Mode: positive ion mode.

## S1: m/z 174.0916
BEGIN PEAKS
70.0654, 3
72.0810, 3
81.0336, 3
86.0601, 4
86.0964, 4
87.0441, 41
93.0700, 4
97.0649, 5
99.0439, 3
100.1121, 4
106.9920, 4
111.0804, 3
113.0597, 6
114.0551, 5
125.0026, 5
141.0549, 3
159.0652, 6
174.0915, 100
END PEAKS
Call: Tentative composition C11H12NO+. A better scan would help confirm this. Observed at 42 s.

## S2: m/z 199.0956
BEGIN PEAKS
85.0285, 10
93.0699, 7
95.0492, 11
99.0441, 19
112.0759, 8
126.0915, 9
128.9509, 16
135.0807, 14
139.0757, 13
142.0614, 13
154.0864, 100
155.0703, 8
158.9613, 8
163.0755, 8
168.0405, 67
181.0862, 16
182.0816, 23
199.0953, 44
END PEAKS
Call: Tentative composition C10H15O4+. A better scan would help confirm this. Observed at 42 s.

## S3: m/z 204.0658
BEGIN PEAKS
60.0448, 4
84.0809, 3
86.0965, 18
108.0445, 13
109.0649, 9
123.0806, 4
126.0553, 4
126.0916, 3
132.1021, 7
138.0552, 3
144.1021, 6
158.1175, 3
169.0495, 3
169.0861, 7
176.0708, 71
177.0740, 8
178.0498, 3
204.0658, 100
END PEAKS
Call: Tentative composition C11H10NO3+. This ion alone may not settle the call. Confidence 0.68. Observed at 43 s.
Fragment ions: m/z 108.0445 C6H6NO+ (loss of C5H4O2) | m/z 138.0552 C7H8NO2+ (loss of C4H2O) | m/z 176.0708 C10H10NO2+ (loss of CO) | m/z 204.0658 precursor
